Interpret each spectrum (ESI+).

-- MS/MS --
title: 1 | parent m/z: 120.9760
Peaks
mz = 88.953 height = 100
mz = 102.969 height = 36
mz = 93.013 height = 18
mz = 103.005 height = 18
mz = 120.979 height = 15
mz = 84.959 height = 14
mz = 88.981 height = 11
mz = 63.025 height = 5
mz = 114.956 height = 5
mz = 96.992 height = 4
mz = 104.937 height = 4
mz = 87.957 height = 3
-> Reads as inorganic or metal-containing ion. (p = 0.80). Retention 7.6 min.

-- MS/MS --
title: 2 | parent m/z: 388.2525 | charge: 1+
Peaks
mz = 89.059 height = 100 ann = C4H9O2+ (*CCOCCO)
mz = 133.085 height = 54 ann = C6H13O3+ (*CCOCCOCCO)
mz = 177.112 height = 15 ann = C8H17O4+ (*CCOCCOCCOCCO)
mz = 371.223 height = 9
mz = 87.042 height = 8
mz = 222.099 height = 4
mz = 337.042 height = 4
mz = 131.069 height = 4
mz = 107.082 height = 4
mz = 286.114 height = 4
-> Likely Octaethylene glycol, OCCOCCOCCOCCOCCOCCOCCOCCO (C16H34O9, [M+NH4]+). Class: Organooxygen compounds. (p = 0.88). Retention 7.5 min.
Ranked candidates for C16H34O9 [M+NH4]+: Octaethylene glycol, OCCOCCOCCOCCOCCOCCOCCOCCO, p=0.88; something else, p=0.12

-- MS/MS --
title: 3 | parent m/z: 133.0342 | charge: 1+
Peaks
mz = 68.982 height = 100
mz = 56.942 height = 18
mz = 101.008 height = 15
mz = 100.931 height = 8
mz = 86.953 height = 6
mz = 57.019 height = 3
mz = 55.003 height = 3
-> Likely magnesium adduct ion: MgC3H9O4+. (p = 0.74). Retention 7.9 min.

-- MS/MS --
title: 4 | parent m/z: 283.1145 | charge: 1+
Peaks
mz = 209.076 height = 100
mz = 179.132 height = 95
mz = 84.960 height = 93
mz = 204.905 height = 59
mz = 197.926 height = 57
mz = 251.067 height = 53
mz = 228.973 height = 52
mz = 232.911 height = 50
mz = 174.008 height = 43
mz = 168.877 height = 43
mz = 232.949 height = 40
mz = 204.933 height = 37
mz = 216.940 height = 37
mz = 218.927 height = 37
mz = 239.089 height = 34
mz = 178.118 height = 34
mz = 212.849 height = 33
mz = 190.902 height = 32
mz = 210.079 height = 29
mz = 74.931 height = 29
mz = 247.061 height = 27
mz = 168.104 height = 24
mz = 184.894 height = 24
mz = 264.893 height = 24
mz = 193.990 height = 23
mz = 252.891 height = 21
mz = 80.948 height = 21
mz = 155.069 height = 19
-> Ion formula probably C12H20NaO6+. Much of the strong signal is not assigned to this ion. Retention 7.6 min.

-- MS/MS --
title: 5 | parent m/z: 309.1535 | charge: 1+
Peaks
mz = 89.024 height = 100 ann = C3H5O3+
mz = 89.060 height = 40 ann = C4H9O2+
mz = 133.084 height = 17
mz = 245.886 height = 14
mz = 87.042 height = 12
mz = 221.111 height = 12
mz = 291.122 height = 12
mz = 236.877 height = 11
mz = 244.900 height = 11
mz = 270.968 height = 11
mz = 121.079 height = 9
mz = 84.959 height = 9
mz = 129.104 height = 9
mz = 290.915 height = 9
mz = 158.041 height = 8
mz = 244.918 height = 7
mz = 141.090 height = 6 ann = C8H13O2+
mz = 249.033 height = 6
mz = 234.950 height = 6
mz = 221.861 height = 6
mz = 277.059 height = 6
mz = 170.939 height = 5
mz = 233.912 height = 5
mz = 254.936 height = 5
mz = 183.893 height = 4
mz = 224.929 height = 4
mz = 82.944 height = 4
mz = 273.898 height = 4
-> Ion formula probably C13H25O8+. (p = 0.80). Retention 7.8 min.

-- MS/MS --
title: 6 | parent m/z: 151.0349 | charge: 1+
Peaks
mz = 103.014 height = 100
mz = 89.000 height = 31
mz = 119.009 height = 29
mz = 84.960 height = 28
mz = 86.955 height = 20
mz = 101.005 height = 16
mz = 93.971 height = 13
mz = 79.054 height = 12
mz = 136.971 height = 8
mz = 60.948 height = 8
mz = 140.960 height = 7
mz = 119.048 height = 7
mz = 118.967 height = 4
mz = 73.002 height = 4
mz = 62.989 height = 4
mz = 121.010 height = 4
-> Mass differences fit CH4O to 119.009. Retention 7.5 min.

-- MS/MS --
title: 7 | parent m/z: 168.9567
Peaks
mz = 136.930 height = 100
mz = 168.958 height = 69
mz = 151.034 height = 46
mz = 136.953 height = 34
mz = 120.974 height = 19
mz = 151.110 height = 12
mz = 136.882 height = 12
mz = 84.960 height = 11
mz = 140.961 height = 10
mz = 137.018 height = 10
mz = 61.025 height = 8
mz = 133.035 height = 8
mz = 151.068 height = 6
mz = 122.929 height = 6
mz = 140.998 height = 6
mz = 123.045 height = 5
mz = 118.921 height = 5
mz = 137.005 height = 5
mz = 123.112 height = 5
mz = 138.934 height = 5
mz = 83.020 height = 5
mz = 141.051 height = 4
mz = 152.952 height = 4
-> Reads as inorganic or metal-containing ion. A better scan would help confirm this. (p = 0.78). Retention 7.9 min.

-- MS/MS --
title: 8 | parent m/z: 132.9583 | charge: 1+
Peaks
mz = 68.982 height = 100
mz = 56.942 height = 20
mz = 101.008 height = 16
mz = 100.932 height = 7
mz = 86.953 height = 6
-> Reads as inorganic or metal-containing ion. (p = 0.80). Retention 7.4 min.

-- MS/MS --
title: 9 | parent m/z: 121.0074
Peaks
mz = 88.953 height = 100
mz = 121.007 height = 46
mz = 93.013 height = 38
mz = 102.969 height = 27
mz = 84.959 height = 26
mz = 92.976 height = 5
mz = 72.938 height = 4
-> Reads as inorganic or metal-containing ion. (p = 0.80). Retention 7.6 min.

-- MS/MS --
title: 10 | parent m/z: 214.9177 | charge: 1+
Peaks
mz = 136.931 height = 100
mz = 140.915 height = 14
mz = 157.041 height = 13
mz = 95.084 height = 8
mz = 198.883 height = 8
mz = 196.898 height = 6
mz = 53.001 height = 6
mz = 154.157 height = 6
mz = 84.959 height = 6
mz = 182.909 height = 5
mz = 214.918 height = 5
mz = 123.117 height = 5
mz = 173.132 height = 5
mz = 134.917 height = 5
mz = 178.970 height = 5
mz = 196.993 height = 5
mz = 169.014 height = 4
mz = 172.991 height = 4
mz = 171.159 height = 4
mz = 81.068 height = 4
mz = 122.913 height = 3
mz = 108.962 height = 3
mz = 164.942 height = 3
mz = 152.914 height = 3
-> Reads as inorganic or metal-containing ion. A better scan would help confirm this. (p = 0.77). Retention 7.5 min.

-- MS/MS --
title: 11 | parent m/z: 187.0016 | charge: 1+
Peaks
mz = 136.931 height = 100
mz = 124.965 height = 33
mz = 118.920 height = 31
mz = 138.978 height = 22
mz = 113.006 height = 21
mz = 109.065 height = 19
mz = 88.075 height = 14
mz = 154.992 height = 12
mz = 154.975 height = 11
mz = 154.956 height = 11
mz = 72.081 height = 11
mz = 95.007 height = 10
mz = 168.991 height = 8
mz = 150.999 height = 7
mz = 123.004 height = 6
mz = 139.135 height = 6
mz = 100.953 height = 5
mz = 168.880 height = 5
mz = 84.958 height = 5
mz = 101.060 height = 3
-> Reads as inorganic or metal-containing ion. (p = 0.80). Retention 7.9 min.

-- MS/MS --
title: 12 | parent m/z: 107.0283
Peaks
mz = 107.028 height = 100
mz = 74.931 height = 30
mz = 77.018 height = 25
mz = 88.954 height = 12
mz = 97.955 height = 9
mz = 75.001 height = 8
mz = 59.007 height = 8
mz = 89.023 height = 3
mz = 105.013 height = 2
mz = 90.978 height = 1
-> Mass differences fit CH2O to 77.018. Retention 7.4 min.

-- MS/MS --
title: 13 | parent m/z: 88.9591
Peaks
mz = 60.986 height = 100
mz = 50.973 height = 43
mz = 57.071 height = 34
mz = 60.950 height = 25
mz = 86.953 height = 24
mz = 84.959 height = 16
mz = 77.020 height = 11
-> Reads as inorganic or metal-containing ion. (p = 0.80). Retention 7.6 min.

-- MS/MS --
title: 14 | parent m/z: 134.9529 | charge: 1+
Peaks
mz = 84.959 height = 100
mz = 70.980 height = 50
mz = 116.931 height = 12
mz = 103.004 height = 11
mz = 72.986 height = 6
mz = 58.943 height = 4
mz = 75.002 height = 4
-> Reads as inorganic or metal-containing ion. (p = 0.80). Retention 7.7 min.

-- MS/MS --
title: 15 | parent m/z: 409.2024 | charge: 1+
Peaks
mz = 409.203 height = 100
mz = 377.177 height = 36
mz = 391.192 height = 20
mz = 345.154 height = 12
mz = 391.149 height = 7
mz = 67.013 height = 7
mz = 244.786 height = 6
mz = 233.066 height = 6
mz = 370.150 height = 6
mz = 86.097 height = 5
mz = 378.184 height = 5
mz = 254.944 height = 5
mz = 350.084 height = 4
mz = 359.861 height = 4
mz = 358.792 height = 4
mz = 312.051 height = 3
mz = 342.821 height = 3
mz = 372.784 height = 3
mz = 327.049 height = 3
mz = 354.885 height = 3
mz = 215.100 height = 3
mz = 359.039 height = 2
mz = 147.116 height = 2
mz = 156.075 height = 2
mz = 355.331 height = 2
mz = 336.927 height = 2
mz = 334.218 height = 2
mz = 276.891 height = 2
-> Mass differences fit H2O to 391.192, CH4O to 377.177. Retention 7.4 min.

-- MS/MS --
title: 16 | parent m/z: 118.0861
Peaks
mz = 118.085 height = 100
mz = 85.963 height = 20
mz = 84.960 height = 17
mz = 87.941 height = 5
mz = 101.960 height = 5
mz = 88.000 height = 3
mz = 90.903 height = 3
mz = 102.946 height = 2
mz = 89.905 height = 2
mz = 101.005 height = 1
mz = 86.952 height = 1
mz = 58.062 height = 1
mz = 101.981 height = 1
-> Reads as inorganic or metal-containing ion. (p = 0.80). Retention 7.5 min.

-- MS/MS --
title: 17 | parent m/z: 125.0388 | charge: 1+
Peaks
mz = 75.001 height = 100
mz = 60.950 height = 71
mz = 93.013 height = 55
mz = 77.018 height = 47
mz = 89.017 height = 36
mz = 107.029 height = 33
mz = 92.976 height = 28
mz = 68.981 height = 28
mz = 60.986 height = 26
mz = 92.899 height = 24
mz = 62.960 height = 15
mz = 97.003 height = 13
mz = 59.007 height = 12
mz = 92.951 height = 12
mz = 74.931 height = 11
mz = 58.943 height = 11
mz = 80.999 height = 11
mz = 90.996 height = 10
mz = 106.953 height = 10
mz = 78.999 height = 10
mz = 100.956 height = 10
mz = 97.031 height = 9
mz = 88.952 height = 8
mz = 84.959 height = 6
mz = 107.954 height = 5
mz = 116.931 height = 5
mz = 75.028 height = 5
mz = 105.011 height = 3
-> Likely aluminium adduct ion: AlC2H10O4+. (p = 0.68). Retention 7.4 min.

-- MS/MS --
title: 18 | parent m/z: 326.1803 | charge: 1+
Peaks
mz = 89.022 height = 100 ann = C3H5O3+
mz = 89.059 height = 93 ann = C4H9O2+
mz = 133.086 height = 49 ann = C6H13O3+
mz = 133.047 height = 20
mz = 326.184 height = 19 ann = C13H28NO8+ (precursor)
mz = 221.098 height = 16
mz = 268.121 height = 7
mz = 318.202 height = 6
mz = 258.950 height = 5
mz = 262.811 height = 5
mz = 195.092 height = 5
mz = 257.953 height = 4
mz = 239.056 height = 4
mz = 308.152 height = 4
mz = 177.111 height = 4
mz = 265.010 height = 3
-> Ion formula probably C13H28NO8+. Another ion of the same compound would help confirm this. (p = 0.71). Retention 7.8 min.

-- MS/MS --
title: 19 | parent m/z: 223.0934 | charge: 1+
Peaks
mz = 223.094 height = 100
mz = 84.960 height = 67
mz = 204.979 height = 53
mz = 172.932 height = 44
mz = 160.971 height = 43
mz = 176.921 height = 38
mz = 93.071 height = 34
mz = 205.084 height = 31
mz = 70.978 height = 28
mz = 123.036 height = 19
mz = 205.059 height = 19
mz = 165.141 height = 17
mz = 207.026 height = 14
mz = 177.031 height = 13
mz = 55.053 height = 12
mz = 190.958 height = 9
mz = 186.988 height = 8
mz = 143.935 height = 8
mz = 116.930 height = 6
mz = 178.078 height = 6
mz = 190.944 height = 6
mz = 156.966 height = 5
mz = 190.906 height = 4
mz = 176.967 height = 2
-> Mass differences fit H2O to 205.084. Retention 7.3 min.

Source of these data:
Sample origin: Mus musculus
Instrument: 6545 Q-TOF LC/MS
Material: bronchoalveolar lavage fluid
Latitude and longitude as deposited: 40.00 N, 83.02 W
Health: ARDS
Extract: chloroform-methanol-water (1:3:1)
Treatment: ARDS, engineered EVs (IL4)
Dataset: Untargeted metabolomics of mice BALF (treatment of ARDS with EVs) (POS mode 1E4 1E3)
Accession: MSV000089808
